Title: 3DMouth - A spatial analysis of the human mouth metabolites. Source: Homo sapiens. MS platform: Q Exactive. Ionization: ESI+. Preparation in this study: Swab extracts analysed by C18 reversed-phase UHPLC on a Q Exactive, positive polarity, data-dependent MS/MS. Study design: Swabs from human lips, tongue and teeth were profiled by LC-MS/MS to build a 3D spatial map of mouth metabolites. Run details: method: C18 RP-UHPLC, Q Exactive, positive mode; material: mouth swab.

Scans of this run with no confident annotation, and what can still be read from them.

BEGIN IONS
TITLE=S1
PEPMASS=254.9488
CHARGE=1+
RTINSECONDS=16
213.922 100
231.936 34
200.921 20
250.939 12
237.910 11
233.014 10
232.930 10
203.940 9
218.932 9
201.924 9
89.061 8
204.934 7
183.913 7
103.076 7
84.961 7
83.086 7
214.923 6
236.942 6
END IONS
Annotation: Likely inorganic or metal-containing ion.

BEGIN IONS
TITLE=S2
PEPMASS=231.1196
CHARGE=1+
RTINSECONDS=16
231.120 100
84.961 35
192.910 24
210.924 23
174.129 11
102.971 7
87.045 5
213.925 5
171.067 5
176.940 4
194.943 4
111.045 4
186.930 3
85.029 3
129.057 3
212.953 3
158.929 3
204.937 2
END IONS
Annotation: Tentative composition C9H20NaO5+. A better scan would help confirm this.

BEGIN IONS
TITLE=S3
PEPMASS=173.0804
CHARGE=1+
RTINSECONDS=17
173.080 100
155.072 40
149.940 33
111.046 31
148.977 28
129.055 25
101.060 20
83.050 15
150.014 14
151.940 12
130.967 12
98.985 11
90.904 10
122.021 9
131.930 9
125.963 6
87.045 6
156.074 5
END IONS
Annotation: Composition C8H13O4+; not identified further.

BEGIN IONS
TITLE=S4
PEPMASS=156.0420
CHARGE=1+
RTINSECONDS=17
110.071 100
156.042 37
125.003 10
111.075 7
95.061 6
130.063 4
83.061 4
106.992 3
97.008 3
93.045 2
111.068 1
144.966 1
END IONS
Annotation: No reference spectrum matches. Formula: undetermined.

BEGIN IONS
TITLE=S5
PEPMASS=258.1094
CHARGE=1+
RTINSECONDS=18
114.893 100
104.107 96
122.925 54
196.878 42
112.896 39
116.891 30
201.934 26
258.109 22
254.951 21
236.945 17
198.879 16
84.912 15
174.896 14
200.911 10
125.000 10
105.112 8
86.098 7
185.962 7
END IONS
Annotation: Composition C8H21NO6P+; not identified further. Some main peaks are unassigned, so the spectrum may be mixed.

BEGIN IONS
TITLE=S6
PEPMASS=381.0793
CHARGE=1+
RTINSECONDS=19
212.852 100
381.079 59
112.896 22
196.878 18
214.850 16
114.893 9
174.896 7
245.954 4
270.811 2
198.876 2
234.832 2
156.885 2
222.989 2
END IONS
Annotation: Likely inorganic or metal-containing ion.

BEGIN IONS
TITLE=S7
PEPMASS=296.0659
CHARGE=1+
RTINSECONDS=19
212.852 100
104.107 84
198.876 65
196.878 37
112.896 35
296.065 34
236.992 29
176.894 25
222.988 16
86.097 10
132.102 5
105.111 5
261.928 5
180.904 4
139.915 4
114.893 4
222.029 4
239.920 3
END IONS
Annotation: Tentative composition C8H20KNO6P+. Some main peaks are unassigned, so the spectrum may be mixed.

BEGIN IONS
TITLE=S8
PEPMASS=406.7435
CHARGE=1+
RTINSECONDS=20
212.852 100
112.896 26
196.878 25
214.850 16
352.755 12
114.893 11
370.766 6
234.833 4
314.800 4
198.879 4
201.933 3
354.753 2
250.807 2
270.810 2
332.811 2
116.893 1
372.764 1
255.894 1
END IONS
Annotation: Likely inorganic or metal-containing ion.

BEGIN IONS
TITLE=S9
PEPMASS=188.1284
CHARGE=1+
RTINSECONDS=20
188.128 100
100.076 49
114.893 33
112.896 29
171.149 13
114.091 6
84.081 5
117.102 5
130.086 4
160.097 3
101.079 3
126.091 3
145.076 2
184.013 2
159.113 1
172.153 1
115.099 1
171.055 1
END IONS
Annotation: Tentative composition C9H18NO3+.

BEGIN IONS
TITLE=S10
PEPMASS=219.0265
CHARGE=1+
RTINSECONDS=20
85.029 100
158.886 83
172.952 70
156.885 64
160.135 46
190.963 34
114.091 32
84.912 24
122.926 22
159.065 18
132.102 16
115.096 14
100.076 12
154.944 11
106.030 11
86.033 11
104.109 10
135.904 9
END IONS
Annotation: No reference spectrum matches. Formula: undetermined. Low-mass fragments fit 85.029 C4H5O2+.

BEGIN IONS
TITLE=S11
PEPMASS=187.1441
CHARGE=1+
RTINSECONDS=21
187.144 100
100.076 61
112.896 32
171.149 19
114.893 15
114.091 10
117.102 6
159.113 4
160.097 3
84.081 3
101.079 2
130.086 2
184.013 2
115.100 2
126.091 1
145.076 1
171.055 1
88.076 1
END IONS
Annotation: Tentative composition C9H19N2O2+.
Peaks: m/z 84.081 C5H10N+; m/z 100.076 C5H10NO+ (loss of C4H9NO); m/z 114.091 C6H12NO+ (loss of C3H7NO); m/z 117.102 C5H13N2O+ (loss of C4H6O); m/z 159.113 C7H15N2O2+ (loss of C2H4); m/z 187.144 precursor

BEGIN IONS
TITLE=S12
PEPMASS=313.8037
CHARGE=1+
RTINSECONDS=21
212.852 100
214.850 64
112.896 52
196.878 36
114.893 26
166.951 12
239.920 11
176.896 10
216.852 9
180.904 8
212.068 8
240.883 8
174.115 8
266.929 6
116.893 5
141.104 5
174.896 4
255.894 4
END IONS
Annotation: Likely inorganic or metal-containing ion.

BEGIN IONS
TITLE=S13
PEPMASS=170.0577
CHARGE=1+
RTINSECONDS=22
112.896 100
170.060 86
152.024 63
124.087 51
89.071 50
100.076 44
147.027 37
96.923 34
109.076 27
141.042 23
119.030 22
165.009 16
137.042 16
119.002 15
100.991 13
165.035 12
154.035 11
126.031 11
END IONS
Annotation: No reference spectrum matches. Formula: undetermined.

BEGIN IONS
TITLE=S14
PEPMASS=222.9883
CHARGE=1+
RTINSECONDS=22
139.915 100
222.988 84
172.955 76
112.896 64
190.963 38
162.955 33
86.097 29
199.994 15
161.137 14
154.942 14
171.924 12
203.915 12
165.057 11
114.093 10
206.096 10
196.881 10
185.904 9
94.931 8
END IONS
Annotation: Likely inorganic or metal-containing ion.

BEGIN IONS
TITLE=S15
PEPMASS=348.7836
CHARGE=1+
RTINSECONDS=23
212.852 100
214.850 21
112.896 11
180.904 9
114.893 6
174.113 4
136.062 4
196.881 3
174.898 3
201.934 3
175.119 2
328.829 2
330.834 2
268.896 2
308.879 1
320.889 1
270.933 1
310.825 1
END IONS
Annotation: Likely inorganic or metal-containing ion.

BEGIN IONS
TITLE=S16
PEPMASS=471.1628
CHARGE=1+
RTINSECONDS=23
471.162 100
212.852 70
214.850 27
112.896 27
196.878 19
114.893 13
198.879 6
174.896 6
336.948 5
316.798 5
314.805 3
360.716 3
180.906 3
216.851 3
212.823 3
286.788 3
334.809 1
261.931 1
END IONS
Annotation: Tentative composition C20H32KO10+. This ion alone may not settle the call. Some main peaks are unassigned, so the spectrum may be mixed.

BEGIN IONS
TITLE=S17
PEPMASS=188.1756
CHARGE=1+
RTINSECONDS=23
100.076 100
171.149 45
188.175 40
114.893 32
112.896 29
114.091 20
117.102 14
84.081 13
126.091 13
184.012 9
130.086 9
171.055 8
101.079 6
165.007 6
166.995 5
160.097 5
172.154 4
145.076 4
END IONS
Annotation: [M+H]+ of C9H21N3O; a weak lead is N1-Acetylspermidine, CC(=O)NCCCNCCCCN or something close to it. Likely class: Carboximidic acids and derivatives.
Peaks: m/z 84.081 C5H10N+; m/z 100.076 C5H10NO+ (loss of C4H12N2); m/z 114.091 C6H12NO+ (loss of C3H10N2); m/z 117.102 C5H13N2O+ (loss of C4H9N); m/z 171.149 C9H19N2O+ (loss of NH3); m/z 188.175 precursor
Structure candidates for C9H21N3O [M+H]+, most likely first: N1-Acetylspermidine, CC(=O)NCCCNCCCCN 0.18; not listed 0.82

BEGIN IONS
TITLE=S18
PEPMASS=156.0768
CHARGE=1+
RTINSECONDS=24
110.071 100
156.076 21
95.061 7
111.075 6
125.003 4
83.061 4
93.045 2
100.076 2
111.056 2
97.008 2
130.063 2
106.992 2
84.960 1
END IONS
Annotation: Likely histidine, NC(Cc1c[nH]cn1)C(=O)O (C6H9N3O2, [M+H]+). Likely class: Carboxylic acids and derivatives.
Peaks: m/z 95.061 C5H7N2+ (loss of CH3NO2); m/z 110.071 C5H8N3+ histidine immonium; m/z 156.076 precursor
Structure candidates for C6H9N3O2 [M+H]+, most likely first: histidine, NC(Cc1c[nH]cn1)C(=O)O 0.78; not listed 0.22

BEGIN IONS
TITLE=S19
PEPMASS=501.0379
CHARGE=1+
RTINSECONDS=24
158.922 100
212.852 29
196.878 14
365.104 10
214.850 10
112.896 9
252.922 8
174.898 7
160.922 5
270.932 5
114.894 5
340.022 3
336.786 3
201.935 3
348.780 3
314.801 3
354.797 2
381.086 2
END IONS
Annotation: Likely inorganic or metal-containing ion.

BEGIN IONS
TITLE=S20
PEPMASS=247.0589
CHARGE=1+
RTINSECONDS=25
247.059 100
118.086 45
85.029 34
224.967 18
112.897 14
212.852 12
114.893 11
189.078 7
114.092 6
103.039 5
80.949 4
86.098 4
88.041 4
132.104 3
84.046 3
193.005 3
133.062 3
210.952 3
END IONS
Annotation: Tentative composition C9H12KN4O2+. This ion alone may not settle the call.

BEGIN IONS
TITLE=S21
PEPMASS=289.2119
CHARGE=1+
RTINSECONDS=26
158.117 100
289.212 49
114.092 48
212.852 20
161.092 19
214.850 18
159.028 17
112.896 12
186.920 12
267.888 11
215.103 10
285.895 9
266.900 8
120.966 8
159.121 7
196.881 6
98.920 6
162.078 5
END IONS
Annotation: Likely formula C14H28N2O4 ([M+H]+, ion C14H29N2O4+).
Peaks: m/z 114.092 C6H12NO+; m/z 158.117 C8H16NO2+; m/z 161.092 C6H13N2O3+; m/z 289.212 precursor

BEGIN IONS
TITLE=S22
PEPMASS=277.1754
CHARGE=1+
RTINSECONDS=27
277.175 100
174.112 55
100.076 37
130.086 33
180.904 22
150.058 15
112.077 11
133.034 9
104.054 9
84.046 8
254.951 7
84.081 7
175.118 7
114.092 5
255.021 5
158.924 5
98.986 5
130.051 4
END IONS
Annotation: Tentative composition C12H25N2O5+. The call may need more than this one scan.
Peaks: m/z 84.081 C5H10N+; m/z 100.076 C5H10NO+; m/z 114.092 C6H12NO+; m/z 130.086 C6H12NO2+; m/z 174.112 C8H16NO3+; m/z 277.175 precursor

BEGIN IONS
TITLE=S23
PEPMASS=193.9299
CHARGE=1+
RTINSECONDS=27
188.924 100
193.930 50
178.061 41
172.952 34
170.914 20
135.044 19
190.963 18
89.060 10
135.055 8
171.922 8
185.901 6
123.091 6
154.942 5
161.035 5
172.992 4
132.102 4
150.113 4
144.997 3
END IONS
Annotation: Reads as iron adduct ion (FeC3H5NO3Cl+).

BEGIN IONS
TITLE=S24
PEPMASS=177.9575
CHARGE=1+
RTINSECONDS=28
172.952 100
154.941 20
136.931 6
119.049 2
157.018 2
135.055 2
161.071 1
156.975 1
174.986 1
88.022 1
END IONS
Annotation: Likely inorganic or metal-containing ion.

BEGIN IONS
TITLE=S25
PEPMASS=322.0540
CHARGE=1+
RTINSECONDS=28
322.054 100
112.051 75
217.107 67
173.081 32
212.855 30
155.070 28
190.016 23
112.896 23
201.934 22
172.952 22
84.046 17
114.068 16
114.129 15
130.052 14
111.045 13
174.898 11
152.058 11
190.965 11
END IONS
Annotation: Likely inorganic or metal-containing ion. A better scan would help confirm this.
